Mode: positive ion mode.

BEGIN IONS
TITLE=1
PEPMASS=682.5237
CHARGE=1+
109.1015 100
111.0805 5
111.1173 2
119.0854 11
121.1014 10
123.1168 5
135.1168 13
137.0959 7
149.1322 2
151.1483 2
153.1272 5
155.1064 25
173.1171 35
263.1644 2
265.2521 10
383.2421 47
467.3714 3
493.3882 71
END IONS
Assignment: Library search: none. No confident formula. By mass alone: 173.1171 C9H17O3+, 155.1064 C9H15O2+, 153.1272 C10H17O+, 137.0959 C9H13O+, 135.1168 C10H15+, 123.1168 C9H15+, 121.1014 C9H13+, 119.0854 C9H11+, 109.1015 C8H13+. Retention 493 s.

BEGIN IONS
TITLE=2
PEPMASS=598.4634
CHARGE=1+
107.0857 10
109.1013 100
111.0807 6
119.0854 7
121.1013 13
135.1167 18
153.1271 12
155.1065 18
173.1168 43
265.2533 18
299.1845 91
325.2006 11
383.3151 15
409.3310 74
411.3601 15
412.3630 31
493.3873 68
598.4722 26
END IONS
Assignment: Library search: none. No confident formula. By mass alone: 155.1065 C9H15O2+, 153.1271 C10H17O+, 135.1167 C10H15+, 121.1013 C9H13+, 119.0854 C9H11+, 111.0807 C7H11O+, 109.1013 C8H13+, 107.0857 C8H11+. Retention 493 s.

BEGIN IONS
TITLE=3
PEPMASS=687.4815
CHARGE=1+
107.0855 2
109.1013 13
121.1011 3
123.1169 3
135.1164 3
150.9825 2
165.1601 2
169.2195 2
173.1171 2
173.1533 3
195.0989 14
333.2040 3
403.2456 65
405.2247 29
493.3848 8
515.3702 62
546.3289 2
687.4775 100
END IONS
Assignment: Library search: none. No confident formula. By mass alone: 135.1164 C10H15+, 109.1013 C8H13+. Retention 493 s.

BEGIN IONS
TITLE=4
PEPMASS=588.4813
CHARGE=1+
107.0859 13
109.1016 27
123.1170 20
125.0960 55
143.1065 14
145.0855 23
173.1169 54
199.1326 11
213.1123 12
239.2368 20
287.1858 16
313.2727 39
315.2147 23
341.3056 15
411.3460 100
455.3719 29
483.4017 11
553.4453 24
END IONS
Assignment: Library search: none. No confident formula. By mass alone: 173.1169 C9H17O3+, 143.1065 C8H15O2+, 125.0960 C8H13O+, 123.1170 C9H15+, 109.1016 C8H13+, 107.0859 C8H11+. Retention 494 s.

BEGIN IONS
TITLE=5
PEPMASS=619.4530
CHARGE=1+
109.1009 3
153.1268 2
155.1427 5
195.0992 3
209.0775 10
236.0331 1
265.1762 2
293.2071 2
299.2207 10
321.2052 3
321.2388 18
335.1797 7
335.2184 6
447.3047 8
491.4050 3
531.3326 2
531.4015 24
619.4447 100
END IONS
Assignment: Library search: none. No confident formula. By mass alone: 155.1427 C10H19O+, 109.1009 C8H13+. Retention 494 s.

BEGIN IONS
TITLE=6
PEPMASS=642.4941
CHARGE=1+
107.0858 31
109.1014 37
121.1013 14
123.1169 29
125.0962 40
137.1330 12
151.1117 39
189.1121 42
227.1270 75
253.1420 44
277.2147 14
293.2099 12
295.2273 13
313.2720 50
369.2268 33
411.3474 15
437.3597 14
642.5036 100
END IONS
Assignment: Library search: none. No confident formula. By mass alone: 151.1117 C10H15O+, 137.1330 C10H17+, 125.0962 C8H13O+, 123.1169 C9H15+, 121.1013 C9H13+, 109.1014 C8H13+, 107.0858 C8H11+. Retention 495 s.

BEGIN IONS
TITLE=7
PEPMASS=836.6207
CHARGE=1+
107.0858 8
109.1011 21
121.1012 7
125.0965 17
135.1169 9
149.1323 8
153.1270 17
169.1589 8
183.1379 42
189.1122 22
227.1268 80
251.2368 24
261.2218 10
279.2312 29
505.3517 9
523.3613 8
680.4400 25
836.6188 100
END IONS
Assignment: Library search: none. No confident formula. By mass alone: 169.1589 C11H21O+, 149.1323 C11H17+, 135.1169 C10H15+, 125.0965 C8H13O+, 121.1012 C9H13+, 109.1011 C8H13+, 107.0858 C8H11+. Retention 495 s.

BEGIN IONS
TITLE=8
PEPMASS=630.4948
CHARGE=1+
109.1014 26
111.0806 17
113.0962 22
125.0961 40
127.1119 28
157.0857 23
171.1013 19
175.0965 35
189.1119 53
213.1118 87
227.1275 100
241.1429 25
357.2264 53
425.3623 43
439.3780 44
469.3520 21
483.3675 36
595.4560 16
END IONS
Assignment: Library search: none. No confident formula. By mass alone: 171.1013 C9H15O3+, 157.0857 C8H13O3+, 127.1119 C8H15O+, 125.0961 C8H13O+, 113.0962 C7H13O+, 111.0806 C7H11O+, 109.1014 C8H13+. Retention 496 s.

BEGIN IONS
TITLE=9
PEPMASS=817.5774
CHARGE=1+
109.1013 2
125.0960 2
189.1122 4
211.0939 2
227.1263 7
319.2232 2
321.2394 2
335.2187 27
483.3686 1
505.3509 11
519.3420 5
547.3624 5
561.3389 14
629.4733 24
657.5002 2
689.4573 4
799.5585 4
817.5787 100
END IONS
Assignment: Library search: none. No confident formula. By mass alone: 125.0960 C8H13O+, 109.1013 C8H13+. Retention 497 s.

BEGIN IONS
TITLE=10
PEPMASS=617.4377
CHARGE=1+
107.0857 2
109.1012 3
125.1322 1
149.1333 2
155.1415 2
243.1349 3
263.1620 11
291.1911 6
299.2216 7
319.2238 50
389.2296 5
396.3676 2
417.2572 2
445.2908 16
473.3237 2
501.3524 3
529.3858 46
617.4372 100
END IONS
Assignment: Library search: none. No confident formula. By mass alone: 109.1012 C8H13+. Retention 497 s.

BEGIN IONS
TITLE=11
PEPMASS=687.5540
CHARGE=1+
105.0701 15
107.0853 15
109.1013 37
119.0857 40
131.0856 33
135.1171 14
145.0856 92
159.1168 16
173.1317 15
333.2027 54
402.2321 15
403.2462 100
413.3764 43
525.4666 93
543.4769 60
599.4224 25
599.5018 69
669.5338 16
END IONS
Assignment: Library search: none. No confident formula. By mass alone: 173.1317 C13H17+, 159.1168 C12H15+, 145.0856 C7H13O3+, 135.1171 C10H15+, 131.0856 C10H11+, 119.0857 C9H11+, 109.1013 C8H13+, 107.0853 C8H11+, 105.0701 C8H9+. Retention 499 s.

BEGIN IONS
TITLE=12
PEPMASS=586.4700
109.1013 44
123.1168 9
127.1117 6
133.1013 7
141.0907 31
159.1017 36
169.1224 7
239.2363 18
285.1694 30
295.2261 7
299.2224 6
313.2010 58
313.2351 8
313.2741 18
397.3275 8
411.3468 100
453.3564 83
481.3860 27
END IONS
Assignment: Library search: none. No confident formula. By mass alone: 169.1224 C10H17O2+, 159.1017 C8H15O3+, 141.0907 C8H13O2+, 133.1013 C10H13+, 127.1117 C8H15O+, 123.1168 C9H15+, 109.1013 C8H13+. Retention 500 s.

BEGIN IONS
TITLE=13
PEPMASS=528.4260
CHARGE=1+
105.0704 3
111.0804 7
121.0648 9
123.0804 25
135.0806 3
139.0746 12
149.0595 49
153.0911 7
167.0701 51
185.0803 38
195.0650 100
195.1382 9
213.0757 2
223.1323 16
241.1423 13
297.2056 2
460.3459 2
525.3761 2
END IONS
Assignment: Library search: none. No confident formula. By mass alone: 123.0804 C8H11O+, 121.0648 C8H9O+, 111.0804 C7H11O+. Retention 500 s.

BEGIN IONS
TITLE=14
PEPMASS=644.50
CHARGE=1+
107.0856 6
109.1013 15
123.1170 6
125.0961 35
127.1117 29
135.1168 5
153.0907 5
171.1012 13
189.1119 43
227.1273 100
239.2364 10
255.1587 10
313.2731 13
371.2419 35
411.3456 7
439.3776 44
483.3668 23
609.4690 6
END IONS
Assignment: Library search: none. No confident formula. By mass alone: 135.1168 C10H15+, 127.1117 C8H15O+, 125.0961 C8H13O+, 123.1170 C9H15+, 109.1013 C8H13+, 107.0856 C8H11+. Retention 501 s.

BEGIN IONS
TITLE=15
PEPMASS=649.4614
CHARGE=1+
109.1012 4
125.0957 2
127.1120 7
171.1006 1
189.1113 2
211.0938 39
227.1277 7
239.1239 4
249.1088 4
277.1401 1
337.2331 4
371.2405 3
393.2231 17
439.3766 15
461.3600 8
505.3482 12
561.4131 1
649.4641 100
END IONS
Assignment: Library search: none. No confident formula. By mass alone: 127.1120 C8H15O+, 109.1012 C8H13+. Retention 501 s.

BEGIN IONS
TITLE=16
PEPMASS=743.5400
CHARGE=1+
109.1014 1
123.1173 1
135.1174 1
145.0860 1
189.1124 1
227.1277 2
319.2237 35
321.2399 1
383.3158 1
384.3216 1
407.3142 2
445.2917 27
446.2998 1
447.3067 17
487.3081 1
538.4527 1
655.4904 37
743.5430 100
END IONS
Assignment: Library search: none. No confident formula. Retention 502 s.

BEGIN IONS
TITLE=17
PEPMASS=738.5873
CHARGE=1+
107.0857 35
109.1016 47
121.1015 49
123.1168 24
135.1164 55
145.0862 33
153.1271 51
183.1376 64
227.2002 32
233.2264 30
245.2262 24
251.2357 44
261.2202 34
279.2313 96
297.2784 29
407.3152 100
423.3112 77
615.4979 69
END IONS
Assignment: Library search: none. No confident formula. By mass alone: 153.1271 C10H17O+, 145.0862 C7H13O3+, 135.1164 C10H15+, 123.1168 C9H15+, 121.1015 C9H13+, 109.1016 C8H13+, 107.0857 C8H11+. Retention 503 s.

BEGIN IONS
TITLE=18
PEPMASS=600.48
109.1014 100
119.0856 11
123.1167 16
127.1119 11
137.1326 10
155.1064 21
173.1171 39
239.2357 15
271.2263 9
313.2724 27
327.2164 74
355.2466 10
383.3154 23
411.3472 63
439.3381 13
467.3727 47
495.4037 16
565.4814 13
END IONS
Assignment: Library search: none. No confident formula. By mass alone: 173.1171 C9H17O3+, 155.1064 C9H15O2+, 137.1326 C10H17+, 127.1119 C8H15O+, 123.1167 C9H15+, 119.0856 C9H11+, 109.1014 C8H13+. Retention 504 s.

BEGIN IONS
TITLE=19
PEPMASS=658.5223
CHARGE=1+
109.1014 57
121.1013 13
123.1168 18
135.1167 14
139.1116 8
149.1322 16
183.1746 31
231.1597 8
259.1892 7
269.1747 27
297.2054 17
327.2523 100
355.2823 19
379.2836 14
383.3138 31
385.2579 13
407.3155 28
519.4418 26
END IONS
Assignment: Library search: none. No confident formula. By mass alone: 149.1322 C11H17+, 139.1116 C9H15O+, 135.1167 C10H15+, 123.1168 C9H15+, 121.1013 C9H13+, 109.1014 C8H13+. Retention 505 s.

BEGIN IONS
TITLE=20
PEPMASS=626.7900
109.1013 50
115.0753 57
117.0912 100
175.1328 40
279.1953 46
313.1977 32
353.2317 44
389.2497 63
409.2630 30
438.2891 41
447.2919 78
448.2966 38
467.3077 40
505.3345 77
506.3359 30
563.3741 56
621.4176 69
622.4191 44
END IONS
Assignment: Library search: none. No confident formula. By mass alone: 117.0912 C6H13O2+, 115.0753 C6H11O2+, 109.1013 C8H13+. Retention 507 s.

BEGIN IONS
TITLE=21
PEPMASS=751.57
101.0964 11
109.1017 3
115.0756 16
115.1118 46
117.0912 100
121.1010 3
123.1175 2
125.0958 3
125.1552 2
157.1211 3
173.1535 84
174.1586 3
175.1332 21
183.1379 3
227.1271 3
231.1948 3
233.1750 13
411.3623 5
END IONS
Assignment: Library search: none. No confident formula. By mass alone: 173.1535 C10H21O2+, 117.0912 C6H13O2+, 115.1118 C7H15O+, 115.0756 C6H11O2+, 101.0964 C6H13O+. Retention 507 s.

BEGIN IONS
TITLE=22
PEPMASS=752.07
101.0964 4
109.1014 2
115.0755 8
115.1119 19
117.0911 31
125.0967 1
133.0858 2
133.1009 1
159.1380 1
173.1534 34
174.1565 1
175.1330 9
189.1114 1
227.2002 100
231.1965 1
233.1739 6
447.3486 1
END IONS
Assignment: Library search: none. No confident formula. By mass alone: 173.1534 C10H21O2+, 117.0911 C6H13O2+, 115.1119 C7H15O+, 115.0755 C6H11O2+. Retention 508 s.

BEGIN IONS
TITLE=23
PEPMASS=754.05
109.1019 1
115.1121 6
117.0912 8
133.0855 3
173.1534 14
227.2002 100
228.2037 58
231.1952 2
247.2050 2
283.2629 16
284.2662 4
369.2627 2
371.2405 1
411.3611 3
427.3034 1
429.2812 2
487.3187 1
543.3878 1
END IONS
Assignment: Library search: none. No confident formula. By mass alone: 173.1534 C10H21O2+, 117.0912 C6H13O2+, 115.1121 C7H15O+. Retention 508 s.

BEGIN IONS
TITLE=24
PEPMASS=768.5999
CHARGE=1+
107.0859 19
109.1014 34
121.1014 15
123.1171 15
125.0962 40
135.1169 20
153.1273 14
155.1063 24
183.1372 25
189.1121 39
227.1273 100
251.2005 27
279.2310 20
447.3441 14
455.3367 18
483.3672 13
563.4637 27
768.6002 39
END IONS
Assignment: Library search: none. No confident formula. By mass alone: 155.1063 C9H15O2+, 153.1273 C10H17O+, 135.1169 C10H15+, 125.0962 C8H13O+, 123.1171 C9H15+, 121.1014 C9H13+, 109.1014 C8H13+, 107.0859 C8H11+. Retention 509 s.

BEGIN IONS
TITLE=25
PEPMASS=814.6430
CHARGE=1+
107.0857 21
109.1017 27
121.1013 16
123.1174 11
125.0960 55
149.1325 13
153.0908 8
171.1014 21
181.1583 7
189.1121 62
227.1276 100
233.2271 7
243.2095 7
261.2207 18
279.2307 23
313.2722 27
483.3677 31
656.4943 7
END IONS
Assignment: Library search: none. No confident formula. By mass alone: 171.1014 C9H15O3+, 149.1325 C11H17+, 125.0960 C8H13O+, 123.1174 C9H15+, 121.1013 C9H13+, 109.1017 C8H13+, 107.0857 C8H11+. Retention 510 s.

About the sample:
The study covers: Homo sapiens, Felis catus
Instrument: qExactive
Preparation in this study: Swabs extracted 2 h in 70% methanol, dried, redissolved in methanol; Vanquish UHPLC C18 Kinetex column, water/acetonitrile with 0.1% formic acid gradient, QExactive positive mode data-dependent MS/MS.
Extract: 70% methanol swab extract
Method: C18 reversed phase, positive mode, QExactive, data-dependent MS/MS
Project: Fermentation Festival Samples GNPS
